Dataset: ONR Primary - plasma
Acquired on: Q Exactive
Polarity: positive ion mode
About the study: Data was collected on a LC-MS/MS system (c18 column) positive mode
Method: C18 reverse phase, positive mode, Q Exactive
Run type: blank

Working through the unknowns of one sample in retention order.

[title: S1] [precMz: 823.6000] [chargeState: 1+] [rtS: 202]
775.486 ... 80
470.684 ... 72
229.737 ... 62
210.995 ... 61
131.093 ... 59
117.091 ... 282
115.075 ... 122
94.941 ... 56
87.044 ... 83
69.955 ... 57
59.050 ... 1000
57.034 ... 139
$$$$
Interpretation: No confident formula. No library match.

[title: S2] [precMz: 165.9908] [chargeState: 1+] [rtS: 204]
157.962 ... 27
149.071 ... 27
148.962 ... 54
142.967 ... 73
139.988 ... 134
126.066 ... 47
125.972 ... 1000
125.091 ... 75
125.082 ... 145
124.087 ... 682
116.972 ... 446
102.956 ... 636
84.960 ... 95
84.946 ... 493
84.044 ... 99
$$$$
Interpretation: Reads as inorganic or metal-containing ion.

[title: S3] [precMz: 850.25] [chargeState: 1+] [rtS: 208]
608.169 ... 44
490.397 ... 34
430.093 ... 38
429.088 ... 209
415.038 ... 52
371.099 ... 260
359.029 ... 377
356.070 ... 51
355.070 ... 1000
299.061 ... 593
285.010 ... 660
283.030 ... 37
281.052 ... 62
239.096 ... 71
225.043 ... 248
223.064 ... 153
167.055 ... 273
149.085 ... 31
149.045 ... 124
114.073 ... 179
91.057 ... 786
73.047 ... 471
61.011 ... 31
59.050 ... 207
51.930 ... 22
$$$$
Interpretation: Reads as siloxane background ion.

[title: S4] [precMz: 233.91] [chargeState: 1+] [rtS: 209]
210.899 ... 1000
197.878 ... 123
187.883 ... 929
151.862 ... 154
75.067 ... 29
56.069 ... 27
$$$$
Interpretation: Reads as inorganic or metal-containing ion.

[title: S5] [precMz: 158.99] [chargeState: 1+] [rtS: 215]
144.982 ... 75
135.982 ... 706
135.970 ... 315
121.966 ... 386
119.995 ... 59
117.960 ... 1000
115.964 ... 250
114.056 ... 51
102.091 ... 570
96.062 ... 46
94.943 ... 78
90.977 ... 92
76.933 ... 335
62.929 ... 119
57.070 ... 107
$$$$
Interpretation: Reads as inorganic or metal-containing ion.

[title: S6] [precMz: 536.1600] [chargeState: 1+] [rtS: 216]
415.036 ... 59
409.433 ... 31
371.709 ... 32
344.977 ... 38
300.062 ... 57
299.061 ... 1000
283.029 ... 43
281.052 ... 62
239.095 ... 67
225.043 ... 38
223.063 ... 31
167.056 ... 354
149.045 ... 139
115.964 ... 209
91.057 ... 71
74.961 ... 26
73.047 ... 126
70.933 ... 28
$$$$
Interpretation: Reads as siloxane background ion.

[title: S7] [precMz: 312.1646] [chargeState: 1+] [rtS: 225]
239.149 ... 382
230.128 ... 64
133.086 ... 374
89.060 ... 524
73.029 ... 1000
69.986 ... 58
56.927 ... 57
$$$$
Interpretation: No confident formula. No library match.

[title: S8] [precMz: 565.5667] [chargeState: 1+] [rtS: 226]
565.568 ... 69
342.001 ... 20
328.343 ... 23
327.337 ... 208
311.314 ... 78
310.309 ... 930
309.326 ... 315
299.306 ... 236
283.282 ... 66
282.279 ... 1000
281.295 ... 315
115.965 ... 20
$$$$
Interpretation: No confident formula. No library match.

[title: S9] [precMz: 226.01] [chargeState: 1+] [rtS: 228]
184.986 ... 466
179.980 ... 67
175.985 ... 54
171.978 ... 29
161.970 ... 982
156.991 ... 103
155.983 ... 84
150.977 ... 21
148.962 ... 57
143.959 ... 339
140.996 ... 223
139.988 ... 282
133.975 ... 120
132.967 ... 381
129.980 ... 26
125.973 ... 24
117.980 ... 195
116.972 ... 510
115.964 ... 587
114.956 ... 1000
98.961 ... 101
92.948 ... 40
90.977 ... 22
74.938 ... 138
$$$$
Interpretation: Reads as inorganic or metal-containing ion.

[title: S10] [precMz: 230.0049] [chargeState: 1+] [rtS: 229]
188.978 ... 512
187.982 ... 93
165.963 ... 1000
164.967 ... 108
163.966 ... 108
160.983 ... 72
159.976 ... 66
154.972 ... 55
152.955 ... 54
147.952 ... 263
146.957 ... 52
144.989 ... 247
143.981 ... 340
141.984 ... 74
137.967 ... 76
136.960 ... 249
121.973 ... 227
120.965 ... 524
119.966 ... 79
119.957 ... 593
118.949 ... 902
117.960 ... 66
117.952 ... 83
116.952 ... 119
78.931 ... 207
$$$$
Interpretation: Reads as inorganic or metal-containing ion.

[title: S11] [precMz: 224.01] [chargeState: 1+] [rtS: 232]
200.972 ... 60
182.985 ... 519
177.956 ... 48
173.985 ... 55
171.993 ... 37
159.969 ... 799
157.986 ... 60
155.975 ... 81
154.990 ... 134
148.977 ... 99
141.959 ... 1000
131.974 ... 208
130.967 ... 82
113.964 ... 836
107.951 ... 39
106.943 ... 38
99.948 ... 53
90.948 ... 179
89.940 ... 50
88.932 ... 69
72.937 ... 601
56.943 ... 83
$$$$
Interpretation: Reads as inorganic or metal-containing ion.

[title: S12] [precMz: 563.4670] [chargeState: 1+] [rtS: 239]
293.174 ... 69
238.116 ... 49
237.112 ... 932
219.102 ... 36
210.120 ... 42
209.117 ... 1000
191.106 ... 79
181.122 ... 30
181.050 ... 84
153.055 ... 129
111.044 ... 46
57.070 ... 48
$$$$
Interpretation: No confident formula. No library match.

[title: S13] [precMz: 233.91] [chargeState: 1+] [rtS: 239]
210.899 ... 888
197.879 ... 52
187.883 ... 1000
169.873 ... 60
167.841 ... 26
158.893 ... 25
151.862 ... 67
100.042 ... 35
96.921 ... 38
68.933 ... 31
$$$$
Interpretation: Reads as inorganic or metal-containing ion.

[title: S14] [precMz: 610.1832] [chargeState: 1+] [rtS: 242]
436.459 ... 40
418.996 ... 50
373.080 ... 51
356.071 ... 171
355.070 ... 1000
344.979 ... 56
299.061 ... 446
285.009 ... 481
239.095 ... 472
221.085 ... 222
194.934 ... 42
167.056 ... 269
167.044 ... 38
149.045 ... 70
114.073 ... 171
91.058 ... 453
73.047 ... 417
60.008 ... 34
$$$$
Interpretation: Reads as siloxane background ion.

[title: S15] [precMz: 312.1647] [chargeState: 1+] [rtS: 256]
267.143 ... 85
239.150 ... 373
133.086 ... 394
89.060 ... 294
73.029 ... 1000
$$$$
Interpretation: No confident formula. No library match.
